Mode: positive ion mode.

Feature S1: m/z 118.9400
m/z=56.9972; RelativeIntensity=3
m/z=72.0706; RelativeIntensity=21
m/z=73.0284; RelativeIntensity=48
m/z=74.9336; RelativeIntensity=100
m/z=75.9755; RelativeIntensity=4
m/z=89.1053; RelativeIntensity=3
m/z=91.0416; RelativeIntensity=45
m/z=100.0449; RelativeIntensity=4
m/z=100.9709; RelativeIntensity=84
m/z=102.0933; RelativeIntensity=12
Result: Reads as inorganic or metal-containing ion. A better scan would help confirm this. Estimated probability 0.78. RT 6.6 min.

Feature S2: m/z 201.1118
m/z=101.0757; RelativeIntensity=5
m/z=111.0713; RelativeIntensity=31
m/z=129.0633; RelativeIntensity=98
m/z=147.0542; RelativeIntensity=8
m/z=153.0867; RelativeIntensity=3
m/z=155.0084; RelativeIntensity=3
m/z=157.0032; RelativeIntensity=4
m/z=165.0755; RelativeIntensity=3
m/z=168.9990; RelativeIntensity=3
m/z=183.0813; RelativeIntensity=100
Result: Best ion formula, uncertain: C10H17O4+. A better scan would help confirm this. Some main peaks are unassigned, so the spectrum may be mixed. RT 6.5 min.

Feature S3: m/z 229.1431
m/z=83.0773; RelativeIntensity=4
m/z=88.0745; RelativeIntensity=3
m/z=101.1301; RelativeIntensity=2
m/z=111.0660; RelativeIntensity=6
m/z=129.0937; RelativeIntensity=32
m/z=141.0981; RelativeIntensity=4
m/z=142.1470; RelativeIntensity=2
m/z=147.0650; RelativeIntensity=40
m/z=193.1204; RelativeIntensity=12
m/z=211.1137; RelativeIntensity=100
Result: The ion is C12H21O4+. A better scan would help confirm this. Some main peaks are unassigned, so the spectrum may be mixed. RT 6.5 min.

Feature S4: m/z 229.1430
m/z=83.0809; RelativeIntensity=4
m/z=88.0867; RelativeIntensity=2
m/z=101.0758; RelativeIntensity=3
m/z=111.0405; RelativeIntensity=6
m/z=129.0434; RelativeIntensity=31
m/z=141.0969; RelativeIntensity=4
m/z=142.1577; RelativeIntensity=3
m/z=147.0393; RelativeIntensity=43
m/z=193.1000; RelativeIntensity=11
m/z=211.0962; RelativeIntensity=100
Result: Best ion formula, uncertain: C12H21O4+. A better scan would help confirm this. Some main peaks are unassigned, so the spectrum may be mixed. RT 6.5 min.

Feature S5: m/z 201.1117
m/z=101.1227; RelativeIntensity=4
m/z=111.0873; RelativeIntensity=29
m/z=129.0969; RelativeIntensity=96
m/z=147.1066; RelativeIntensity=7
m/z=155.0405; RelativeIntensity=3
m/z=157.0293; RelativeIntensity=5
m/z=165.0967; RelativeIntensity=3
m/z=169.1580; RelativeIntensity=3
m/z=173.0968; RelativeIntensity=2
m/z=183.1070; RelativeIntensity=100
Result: Best ion formula, uncertain: C10H17O4+. A better scan would help confirm this. Some main peaks are unassigned, so the spectrum may be mixed. RT 6.6 min.

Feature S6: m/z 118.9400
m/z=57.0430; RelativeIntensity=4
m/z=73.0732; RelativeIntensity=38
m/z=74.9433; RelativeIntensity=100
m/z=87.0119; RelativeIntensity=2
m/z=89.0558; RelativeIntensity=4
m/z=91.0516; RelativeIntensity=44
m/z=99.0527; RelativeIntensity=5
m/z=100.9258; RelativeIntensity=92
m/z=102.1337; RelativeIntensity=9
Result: Reads as inorganic or metal-containing ion. A better scan would help confirm this. Estimated probability 0.78. RT 6.4 min.

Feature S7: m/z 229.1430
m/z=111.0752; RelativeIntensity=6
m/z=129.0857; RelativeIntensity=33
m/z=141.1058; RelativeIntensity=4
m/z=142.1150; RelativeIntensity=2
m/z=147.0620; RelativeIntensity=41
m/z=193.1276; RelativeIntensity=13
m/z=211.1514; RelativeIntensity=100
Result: Best ion formula, uncertain: C12H21O4+. A better scan would help confirm this. Some main peaks are unassigned, so the spectrum may be mixed. RT 6.5 min.

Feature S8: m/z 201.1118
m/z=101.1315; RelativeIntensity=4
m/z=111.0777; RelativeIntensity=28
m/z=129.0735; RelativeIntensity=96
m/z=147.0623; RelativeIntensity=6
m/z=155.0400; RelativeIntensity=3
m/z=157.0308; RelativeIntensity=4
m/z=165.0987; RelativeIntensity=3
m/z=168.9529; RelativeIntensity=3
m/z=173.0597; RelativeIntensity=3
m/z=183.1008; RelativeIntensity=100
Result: Best ion formula, uncertain: C10H17O4+. A better scan would help confirm this. Some main peaks are unassigned, so the spectrum may be mixed. RT 6.6 min.

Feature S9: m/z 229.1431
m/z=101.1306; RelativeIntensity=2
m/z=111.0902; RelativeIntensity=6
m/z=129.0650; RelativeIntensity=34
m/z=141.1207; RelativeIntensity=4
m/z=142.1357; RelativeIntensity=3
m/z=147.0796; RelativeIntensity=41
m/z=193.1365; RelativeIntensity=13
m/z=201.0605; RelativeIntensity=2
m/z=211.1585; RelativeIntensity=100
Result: Best ion formula, uncertain: C12H21O4+. A better scan would help confirm this. Some main peaks are unassigned, so the spectrum may be mixed. RT 6.6 min.

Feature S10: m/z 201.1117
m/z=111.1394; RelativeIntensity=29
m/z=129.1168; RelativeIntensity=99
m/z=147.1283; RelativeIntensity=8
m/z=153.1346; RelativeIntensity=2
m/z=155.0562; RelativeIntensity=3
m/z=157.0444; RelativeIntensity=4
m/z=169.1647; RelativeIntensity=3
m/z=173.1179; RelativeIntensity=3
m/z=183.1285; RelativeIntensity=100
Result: Best ion formula, uncertain: C10H17O4+. A better scan would help confirm this. Some main peaks are unassigned, so the spectrum may be mixed. RT 6.4 min.

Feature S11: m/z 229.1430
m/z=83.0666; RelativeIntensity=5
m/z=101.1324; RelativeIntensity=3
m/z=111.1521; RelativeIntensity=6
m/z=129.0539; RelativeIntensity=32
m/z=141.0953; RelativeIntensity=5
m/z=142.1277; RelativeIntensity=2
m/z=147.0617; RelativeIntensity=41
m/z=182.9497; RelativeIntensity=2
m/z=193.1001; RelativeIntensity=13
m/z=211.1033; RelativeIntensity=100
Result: The ion is C12H21O4+. A better scan would help confirm this. Some main peaks are unassigned, so the spectrum may be mixed. RT 6.6 min.

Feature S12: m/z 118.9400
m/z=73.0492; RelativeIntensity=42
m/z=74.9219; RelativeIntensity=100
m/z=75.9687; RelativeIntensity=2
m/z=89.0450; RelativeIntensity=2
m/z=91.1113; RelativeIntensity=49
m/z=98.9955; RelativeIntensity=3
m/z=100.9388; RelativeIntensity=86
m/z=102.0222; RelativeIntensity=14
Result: Reads as inorganic or metal-containing ion. A better scan would help confirm this. Estimated probability 0.78. RT 6.6 min.

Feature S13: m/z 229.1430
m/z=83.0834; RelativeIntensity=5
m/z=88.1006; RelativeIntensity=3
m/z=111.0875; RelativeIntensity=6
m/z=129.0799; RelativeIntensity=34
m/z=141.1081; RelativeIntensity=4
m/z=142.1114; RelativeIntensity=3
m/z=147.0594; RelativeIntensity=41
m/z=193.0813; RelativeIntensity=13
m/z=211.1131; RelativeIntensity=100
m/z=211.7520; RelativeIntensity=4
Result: Best ion formula, uncertain: C12H21O4+. A better scan would help confirm this. Some main peaks are unassigned, so the spectrum may be mixed. RT 6.6 min.

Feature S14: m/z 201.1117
m/z=101.1075; RelativeIntensity=4
m/z=111.0818; RelativeIntensity=28; ion=C7H11O+ loss of C3H6O3
m/z=129.0694; RelativeIntensity=93; ion=C10H9+ loss of H8O4
m/z=147.0536; RelativeIntensity=7
m/z=155.0936; RelativeIntensity=4
m/z=156.9780; RelativeIntensity=5
m/z=165.0892; RelativeIntensity=3
m/z=169.0629; RelativeIntensity=3
m/z=173.1021; RelativeIntensity=2
m/z=183.0828; RelativeIntensity=100
Result: Best ion formula, uncertain: C10H17O4+. A better scan would help confirm this. Estimated probability 0.72. RT 6.6 min.

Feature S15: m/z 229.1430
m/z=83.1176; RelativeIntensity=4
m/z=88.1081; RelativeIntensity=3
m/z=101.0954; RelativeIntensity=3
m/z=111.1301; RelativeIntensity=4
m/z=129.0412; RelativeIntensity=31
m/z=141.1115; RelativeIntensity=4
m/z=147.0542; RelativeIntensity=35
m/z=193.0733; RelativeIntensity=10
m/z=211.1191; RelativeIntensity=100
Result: The ion is C12H21O4+. A better scan would help confirm this. Some main peaks are unassigned, so the spectrum may be mixed. RT 6.5 min.

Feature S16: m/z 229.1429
m/z=101.1377; RelativeIntensity=2
m/z=111.0887; RelativeIntensity=7
m/z=129.0963; RelativeIntensity=32
m/z=141.1116; RelativeIntensity=4
m/z=142.1151; RelativeIntensity=2
m/z=147.0827; RelativeIntensity=42
m/z=193.1571; RelativeIntensity=11
m/z=211.1338; RelativeIntensity=100; ion=C12H19O3+ loss of H2O
Result: Ion C12H21O4+, likely [M+H]+ of C12H20O4; structure open. Estimated probability 0.71. RT 6.4 min.

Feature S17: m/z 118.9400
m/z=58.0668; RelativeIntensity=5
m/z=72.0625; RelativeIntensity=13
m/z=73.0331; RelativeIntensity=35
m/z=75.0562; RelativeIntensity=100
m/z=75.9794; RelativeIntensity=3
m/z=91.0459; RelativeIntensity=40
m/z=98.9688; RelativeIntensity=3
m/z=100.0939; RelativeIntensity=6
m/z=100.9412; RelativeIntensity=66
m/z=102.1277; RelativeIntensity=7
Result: Reads as inorganic or metal-containing ion. A better scan would help confirm this. Estimated probability 0.78. RT 6.5 min.

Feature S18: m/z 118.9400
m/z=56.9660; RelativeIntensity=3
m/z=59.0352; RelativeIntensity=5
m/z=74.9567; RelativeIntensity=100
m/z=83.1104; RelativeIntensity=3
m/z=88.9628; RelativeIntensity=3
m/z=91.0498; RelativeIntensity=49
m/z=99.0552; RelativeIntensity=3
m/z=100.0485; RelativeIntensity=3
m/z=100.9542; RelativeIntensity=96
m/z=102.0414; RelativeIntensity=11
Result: Reads as inorganic or metal-containing ion. A better scan would help confirm this. Estimated probability 0.78. RT 6.5 min.

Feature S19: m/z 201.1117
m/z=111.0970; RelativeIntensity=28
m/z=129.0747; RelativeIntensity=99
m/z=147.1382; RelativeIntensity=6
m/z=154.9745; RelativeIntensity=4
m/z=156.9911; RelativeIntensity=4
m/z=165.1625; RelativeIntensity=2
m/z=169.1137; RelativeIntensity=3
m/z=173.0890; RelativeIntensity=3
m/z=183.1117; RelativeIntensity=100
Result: Best ion formula, uncertain: C10H17O4+. A better scan would help confirm this. Some main peaks are unassigned, so the spectrum may be mixed. RT 6.4 min.

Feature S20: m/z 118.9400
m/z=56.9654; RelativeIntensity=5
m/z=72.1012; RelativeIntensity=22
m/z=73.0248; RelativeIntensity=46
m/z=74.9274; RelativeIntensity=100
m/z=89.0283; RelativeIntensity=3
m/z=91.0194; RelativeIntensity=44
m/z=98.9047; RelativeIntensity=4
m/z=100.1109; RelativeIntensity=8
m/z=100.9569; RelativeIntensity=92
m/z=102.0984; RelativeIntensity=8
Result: Reads as inorganic or metal-containing ion. A better scan would help confirm this. Estimated probability 0.78. RT 6.5 min.

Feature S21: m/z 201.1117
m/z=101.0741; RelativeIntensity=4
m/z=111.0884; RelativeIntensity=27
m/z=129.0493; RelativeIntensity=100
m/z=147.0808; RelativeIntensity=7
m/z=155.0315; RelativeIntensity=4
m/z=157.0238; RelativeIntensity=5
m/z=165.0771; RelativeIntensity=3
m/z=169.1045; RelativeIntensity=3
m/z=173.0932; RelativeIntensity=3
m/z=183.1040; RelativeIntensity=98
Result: Best ion formula, uncertain: C10H17O4+. A better scan would help confirm this. Some main peaks are unassigned, so the spectrum may be mixed. RT 6.5 min.

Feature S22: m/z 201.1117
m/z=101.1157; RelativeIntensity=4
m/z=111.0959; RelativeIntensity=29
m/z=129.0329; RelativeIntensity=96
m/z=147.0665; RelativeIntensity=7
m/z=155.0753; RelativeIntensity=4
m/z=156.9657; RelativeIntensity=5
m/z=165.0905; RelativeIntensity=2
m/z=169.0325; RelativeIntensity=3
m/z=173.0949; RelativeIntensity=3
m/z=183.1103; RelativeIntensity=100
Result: Best ion formula, uncertain: C10H17O4+. A better scan would help confirm this. Some main peaks are unassigned, so the spectrum may be mixed. RT 6.5 min.

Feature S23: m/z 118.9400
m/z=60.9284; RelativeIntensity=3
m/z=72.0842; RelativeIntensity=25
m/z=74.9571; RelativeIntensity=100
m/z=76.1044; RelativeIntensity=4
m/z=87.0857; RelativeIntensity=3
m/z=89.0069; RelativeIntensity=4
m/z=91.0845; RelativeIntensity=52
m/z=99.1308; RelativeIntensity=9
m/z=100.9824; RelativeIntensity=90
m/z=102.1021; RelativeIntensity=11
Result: Reads as inorganic or metal-containing ion. A better scan would help confirm this. Estimated probability 0.78. RT 6.5 min.

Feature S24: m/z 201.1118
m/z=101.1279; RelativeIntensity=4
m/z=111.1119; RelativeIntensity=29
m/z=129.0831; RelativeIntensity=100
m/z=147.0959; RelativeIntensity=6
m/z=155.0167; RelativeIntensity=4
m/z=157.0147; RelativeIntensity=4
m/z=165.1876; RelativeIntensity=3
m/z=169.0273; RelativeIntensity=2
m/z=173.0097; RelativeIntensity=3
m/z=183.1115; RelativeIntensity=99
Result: Best ion formula, uncertain: C10H17O4+. A better scan would help confirm this. Some main peaks are unassigned, so the spectrum may be mixed. RT 6.5 min.

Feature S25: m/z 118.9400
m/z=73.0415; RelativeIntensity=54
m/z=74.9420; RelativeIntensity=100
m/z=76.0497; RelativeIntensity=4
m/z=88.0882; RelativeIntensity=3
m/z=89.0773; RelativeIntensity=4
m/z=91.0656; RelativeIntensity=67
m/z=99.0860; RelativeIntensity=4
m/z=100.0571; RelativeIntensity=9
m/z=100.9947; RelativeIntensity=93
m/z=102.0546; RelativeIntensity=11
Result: Reads as inorganic or metal-containing ion. A better scan would help confirm this. Estimated probability 0.78. RT 6.4 min.

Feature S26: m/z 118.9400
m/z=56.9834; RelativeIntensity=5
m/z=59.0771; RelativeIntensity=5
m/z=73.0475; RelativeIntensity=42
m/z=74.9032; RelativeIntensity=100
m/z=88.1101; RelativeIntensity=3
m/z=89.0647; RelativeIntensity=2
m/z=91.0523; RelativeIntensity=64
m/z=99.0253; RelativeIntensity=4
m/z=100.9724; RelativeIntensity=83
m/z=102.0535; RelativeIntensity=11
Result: Reads as inorganic or metal-containing ion. A better scan would help confirm this. Estimated probability 0.78. RT 6.5 min.

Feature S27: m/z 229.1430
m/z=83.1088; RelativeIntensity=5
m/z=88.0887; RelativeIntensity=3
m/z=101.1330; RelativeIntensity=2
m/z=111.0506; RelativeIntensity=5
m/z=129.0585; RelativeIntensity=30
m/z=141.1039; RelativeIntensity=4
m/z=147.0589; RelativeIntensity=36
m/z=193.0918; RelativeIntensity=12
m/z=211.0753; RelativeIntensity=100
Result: The ion is C12H21O4+. A better scan would help confirm this. Some main peaks are unassigned, so the spectrum may be mixed. RT 6.4 min.

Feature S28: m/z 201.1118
m/z=101.1226; RelativeIntensity=4
m/z=111.0811; RelativeIntensity=29; ion=C7H11O+ loss of C3H6O3
m/z=129.0697; RelativeIntensity=100; ion=C10H9+ loss of H8O4
m/z=147.0452; RelativeIntensity=6
m/z=155.0263; RelativeIntensity=4
m/z=157.0103; RelativeIntensity=4
m/z=165.1355; RelativeIntensity=2
m/z=169.1004; RelativeIntensity=2
m/z=173.1570; RelativeIntensity=3
m/z=183.0958; RelativeIntensity=100
Result: Best ion formula, uncertain: C10H17O4+. A better scan would help confirm this. Estimated probability 0.70. RT 6.5 min.

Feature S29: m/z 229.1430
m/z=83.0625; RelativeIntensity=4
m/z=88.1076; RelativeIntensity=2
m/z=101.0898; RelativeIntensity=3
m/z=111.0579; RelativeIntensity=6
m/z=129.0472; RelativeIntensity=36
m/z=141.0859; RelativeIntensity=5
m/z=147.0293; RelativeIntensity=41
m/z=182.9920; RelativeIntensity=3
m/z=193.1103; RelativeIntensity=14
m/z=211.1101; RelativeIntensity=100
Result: Best ion formula, uncertain: C12H21O4+. A better scan would help confirm this. Some main peaks are unassigned, so the spectrum may be mixed. RT 6.5 min.

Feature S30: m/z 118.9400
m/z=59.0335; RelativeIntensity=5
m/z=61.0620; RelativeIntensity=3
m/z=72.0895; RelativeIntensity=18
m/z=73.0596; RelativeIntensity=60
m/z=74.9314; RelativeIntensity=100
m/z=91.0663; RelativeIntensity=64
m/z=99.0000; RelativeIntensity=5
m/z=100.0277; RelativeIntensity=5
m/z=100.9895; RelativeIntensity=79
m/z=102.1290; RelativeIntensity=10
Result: Reads as inorganic or metal-containing ion. A better scan would help confirm this. Estimated probability 0.78. RT 6.4 min.

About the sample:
Species: Homo sapiens
Mass spectrometer: LTQ Orbitrap Velos (Thermo Scientific)
Sample: material: maternal plasma
Title: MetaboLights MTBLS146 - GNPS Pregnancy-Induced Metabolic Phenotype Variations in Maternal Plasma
